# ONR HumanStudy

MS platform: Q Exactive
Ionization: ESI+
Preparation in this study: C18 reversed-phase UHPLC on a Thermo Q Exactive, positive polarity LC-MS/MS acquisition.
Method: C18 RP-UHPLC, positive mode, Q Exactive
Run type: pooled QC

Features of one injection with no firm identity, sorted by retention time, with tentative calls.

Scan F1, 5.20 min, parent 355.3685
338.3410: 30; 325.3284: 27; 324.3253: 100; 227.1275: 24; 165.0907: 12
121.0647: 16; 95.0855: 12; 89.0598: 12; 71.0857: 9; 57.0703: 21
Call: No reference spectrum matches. No confident formula.

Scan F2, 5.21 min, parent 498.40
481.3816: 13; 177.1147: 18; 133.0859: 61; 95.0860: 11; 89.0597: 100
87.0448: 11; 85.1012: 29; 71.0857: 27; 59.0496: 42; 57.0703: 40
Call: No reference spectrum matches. No confident formula.

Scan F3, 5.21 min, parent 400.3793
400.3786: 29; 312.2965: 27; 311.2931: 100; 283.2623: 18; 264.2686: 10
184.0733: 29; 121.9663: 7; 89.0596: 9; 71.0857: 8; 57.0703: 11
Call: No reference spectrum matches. No confident formula.

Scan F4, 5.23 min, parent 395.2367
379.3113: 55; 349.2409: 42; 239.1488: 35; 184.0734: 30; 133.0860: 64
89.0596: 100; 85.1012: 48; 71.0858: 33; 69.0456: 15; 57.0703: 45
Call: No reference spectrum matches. No confident formula.

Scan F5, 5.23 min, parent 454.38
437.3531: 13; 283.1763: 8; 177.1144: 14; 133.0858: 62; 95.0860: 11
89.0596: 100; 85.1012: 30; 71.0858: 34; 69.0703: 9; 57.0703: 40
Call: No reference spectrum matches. No confident formula.

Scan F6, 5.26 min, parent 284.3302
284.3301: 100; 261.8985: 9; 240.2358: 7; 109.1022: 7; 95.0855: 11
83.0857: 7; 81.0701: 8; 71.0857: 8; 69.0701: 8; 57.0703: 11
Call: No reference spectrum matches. No confident formula.

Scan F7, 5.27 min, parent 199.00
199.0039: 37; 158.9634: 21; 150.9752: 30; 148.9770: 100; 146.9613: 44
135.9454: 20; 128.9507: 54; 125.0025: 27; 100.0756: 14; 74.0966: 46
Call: Likely inorganic or metal-containing ion. Confidence 0.80.

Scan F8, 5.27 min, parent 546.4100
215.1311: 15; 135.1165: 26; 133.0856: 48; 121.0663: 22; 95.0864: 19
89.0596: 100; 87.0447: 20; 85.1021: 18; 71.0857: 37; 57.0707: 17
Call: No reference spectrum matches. No confident formula.

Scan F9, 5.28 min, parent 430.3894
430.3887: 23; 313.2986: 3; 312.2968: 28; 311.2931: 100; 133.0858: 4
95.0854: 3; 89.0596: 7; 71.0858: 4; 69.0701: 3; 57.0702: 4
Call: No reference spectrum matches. No confident formula.

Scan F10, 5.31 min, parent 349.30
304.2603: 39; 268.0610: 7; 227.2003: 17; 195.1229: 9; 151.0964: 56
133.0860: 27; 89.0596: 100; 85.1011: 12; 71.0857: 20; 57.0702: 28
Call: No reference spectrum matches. No confident formula.

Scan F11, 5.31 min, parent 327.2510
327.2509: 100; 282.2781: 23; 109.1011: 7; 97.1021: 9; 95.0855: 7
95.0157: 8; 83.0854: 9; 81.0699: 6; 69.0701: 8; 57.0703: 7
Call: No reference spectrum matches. No confident formula.

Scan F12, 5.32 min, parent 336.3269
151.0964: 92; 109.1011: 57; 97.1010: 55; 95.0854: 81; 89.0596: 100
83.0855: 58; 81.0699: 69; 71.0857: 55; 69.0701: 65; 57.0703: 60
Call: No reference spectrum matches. No confident formula.

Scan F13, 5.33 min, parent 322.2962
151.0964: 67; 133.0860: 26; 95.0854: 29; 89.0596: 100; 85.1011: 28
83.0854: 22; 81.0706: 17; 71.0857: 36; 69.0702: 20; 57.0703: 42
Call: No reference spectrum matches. No confident formula.

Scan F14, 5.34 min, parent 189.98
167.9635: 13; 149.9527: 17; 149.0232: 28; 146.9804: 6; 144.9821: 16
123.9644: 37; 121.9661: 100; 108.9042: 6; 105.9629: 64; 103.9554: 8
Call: Likely inorganic or metal-containing ion. Confidence 0.80.

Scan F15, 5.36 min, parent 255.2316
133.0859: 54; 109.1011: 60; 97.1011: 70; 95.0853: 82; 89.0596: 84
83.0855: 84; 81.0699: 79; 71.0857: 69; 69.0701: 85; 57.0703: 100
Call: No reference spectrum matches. No confident formula.

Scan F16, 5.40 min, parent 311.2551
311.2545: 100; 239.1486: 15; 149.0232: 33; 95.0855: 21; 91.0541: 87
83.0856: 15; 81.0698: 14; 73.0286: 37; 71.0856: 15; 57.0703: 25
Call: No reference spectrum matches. No confident formula.

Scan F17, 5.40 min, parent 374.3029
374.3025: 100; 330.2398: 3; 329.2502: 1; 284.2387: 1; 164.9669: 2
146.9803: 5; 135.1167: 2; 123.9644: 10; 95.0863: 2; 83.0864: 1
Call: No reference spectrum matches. No confident formula.

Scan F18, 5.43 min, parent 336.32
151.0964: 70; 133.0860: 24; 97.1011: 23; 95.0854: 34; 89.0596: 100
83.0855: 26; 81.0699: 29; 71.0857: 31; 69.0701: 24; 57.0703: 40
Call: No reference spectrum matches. No confident formula.

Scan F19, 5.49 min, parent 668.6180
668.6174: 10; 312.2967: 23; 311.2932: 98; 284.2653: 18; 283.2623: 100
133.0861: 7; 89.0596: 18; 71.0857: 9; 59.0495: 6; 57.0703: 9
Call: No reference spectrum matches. No confident formula.

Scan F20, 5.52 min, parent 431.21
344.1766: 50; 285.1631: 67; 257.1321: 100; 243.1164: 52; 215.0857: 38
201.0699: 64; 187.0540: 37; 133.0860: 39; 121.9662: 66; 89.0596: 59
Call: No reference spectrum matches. No confident formula.

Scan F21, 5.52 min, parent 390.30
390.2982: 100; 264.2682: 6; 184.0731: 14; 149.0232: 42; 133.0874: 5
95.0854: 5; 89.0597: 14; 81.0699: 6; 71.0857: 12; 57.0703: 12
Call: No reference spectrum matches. No confident formula.

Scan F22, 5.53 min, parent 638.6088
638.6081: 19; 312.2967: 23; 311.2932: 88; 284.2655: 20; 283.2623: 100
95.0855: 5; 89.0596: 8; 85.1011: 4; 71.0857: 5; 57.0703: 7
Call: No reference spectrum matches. No confident formula.

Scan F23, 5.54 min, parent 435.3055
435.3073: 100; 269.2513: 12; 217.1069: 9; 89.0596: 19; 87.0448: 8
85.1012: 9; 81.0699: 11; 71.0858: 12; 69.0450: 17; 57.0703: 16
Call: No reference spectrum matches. No confident formula.

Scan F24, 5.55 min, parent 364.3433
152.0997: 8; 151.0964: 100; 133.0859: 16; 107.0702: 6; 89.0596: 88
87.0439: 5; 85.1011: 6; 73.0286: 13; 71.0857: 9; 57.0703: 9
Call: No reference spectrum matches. No confident formula.

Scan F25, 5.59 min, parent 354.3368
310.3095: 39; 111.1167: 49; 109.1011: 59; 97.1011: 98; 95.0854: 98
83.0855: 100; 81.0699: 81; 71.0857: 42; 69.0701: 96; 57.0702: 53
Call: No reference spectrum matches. No confident formula.

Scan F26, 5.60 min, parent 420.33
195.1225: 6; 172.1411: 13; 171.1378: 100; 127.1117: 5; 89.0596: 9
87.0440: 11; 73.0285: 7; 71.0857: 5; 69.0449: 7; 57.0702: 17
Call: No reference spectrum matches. No confident formula.

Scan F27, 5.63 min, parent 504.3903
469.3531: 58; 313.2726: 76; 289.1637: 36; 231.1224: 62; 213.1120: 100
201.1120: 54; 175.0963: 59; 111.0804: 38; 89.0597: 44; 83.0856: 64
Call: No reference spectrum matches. No confident formula.

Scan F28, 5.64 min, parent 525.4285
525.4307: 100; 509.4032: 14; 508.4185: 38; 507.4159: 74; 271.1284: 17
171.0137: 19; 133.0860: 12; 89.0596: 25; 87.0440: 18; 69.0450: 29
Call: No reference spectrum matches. No confident formula.

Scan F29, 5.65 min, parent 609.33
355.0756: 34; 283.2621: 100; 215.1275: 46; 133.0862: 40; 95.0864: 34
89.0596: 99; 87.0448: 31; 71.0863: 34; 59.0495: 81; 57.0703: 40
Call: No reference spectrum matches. No confident formula.

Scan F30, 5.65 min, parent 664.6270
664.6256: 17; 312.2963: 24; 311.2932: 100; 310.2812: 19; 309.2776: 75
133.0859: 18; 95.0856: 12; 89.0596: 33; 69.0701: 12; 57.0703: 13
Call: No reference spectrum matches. No confident formula.

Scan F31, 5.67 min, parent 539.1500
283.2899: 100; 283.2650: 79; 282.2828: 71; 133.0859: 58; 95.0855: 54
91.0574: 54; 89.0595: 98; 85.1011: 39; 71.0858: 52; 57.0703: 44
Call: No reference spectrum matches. No confident formula.

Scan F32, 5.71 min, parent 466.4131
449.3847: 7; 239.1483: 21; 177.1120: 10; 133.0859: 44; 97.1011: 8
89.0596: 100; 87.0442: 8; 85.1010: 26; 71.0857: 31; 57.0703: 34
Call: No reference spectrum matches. No confident formula.

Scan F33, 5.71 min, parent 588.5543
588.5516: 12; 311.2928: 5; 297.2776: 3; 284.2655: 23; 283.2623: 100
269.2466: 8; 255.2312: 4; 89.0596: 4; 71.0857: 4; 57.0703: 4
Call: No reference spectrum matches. No confident formula.

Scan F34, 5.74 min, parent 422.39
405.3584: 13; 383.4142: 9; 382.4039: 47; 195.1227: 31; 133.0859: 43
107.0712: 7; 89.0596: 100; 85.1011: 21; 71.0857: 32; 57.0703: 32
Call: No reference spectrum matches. No confident formula.
